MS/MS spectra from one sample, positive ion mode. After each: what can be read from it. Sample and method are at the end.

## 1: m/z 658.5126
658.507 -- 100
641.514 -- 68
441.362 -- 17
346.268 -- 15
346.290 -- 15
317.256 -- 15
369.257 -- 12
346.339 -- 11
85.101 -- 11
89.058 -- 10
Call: Ion formula C33H72NO11+; adduct and structure open. This scan alone may not settle the call. Retention time: 465 s.

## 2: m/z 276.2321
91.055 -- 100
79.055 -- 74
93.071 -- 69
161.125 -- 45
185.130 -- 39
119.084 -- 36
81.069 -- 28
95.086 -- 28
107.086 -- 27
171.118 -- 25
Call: Best ion formula, uncertain: C18H30NO+. This scan alone may not settle the call. (p = 0.88). Retention time: 467 s.
Annotated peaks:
79.055 = C6H7+
81.069 = C6H9+
91.055 = C7H7+
93.071 = C7H9+
95.086 = C7H11+
107.086 = C8H11+

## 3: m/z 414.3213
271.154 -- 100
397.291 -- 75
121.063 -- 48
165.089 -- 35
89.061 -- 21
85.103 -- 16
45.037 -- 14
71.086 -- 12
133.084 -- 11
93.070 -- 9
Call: Ion formula C23H44NO5+; adduct and structure open. This scan alone may not settle the call. Retention time: 465 s.

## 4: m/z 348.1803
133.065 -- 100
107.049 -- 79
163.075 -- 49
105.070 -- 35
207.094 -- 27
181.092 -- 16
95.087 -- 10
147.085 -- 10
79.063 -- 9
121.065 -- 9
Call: C19H26NO5+; most likely C19H22O5 as [M+NH4]+. No structure assigned. (p = 0.71). Retention time: 466 s.
Annotated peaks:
95.087 = C7H11+
105.070 = C8H9+
107.049 = C7H7O+
121.065 = C8H9O+
133.065 = C9H9O+
163.075 = C10H11O2+
Ranked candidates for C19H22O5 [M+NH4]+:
OCC(O)COc1ccc(Cc2ccc(OCC3CO3)cc2)cc1: 0.18
OCC(O)COc1ccccc1Cc1ccccc1OCC1CO1: 0.06
OCC(O)COc1ccccc1Cc1ccc(OCC2CO2)cc1: 0.05
none of these: 0.71

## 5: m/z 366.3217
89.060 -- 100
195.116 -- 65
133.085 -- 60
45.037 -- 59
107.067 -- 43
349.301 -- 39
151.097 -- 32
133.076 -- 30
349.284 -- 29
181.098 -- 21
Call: Best ion formula, uncertain: C19H44NO5+. Retention time: 465 s.

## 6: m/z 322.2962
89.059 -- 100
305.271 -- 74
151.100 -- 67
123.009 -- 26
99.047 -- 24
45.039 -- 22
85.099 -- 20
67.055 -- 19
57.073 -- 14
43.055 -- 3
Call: [M+NH4]+ of C17H36O4; a weak lead is 2-[2-(2-undecoxyethoxy)ethoxy]ethanol, CCCCCCCCCCCOCCOCCOCCO or something close to it. (p = 0.64). Retention time: 467 s.
Annotated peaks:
67.055 = C5H7+
305.271 = C17H37O4+ loss of NH3
Ranked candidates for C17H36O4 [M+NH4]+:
2-[2-(2-undecoxyethoxy)ethoxy]ethanol, CCCCCCCCCCCOCCOCCOCCO: 0.64
2-[2-[2-(9-methyldecoxy)ethoxy]ethoxy]ethanol, CC(C)CCCCCCCCOCCOCCOCCO: 0.07
none of these: 0.29

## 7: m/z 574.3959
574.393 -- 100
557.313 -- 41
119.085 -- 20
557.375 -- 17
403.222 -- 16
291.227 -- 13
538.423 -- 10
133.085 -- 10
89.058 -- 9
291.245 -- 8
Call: Best ion formula, uncertain: C30H56NO9+. The call may need more than this one scan. Retention time: 467 s.

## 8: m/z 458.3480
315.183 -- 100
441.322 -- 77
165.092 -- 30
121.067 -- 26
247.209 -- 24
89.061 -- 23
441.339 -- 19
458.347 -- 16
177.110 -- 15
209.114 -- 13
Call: [M+NH4]+ of C25H44O6; a weak lead is CCCCCCC(C)(C)c1ccc(OCCOCCOCCOCCOCCO)cc1 or something close to it. (p = 0.52). Retention time: 465 s.
Annotated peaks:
165.092 = C10H13O2+
315.183 = C16H27O6+
441.322 = C25H45O6+ loss of NH3
458.347 = C25H48NO6+ precursor
Ranked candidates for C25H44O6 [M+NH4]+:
CCCCCCC(C)(C)c1ccc(OCCOCCOCCOCCOCCO)cc1: 0.27
CCCCCCCCCc1ccc(OCCOCCOCCOCCOCCO)cc1: 0.12
CCC(C)CCC(CC)c1ccc(OCCOCCOCCOCCOCCO)cc1: 0.03
none of these: 0.58

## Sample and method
Instrument: TripleTOF 5600
Sample metadata: run type: pooled QC; method: positive mode, TripleTOF 5600
Title: Nitrogen deposition soil samples
